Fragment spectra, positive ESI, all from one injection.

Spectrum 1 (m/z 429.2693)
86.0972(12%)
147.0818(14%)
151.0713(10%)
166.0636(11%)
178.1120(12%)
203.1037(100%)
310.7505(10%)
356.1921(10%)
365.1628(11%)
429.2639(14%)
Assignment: By mass alone: 86.0972 C5H12N+. RT = 2.3 min

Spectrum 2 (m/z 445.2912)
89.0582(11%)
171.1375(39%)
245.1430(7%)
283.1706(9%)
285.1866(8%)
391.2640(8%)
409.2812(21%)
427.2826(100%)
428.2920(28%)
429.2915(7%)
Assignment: No confident match or formula. RT = 5.1 min

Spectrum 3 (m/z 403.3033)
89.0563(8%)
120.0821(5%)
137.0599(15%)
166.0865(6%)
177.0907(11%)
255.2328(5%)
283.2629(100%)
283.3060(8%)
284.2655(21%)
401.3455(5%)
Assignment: [M+H]+ of C22H42O6; a weak lead is 2-[2-(2-hexadecanoyloxyethoxy)ethoxy]acetic acid, CCCCCCCCCCCCCCCC(=O)OCCOCCOCC(=O)O or something close to it. This scan alone may not settle the call. Confidence 0.66. RT = 7.5 min.
Fragment ions: 137.0599 C8H9O2+; 177.0907 C11H13O2+; 255.2328 C16H31O2+; 283.2629 C18H35O2+
Structure candidates for C22H42O6 [M+H]+, most likely first: 2-[2-(2-hexadecanoyloxyethoxy)ethoxy]acetic acid, CCCCCCCCCCCCCCCC(=O)OCCOCCOCC(=O)O, p=66%; other, p=34%

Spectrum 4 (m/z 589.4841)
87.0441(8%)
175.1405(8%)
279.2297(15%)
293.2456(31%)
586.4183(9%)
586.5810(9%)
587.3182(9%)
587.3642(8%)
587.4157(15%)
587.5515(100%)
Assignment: Ion formula C37H65O5+; adduct and structure open. This scan alone may not settle the call. RT = 9.0 min

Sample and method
Species: Homo sapiens
Mass spectrometer: maXis
Study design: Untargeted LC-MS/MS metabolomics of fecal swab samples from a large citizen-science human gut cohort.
Material: feces
Clinical group: unhealthy (not otherwise specified)
Extract: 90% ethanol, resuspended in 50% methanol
Project: AmericanGut3K dataset
Keywords: Fecal
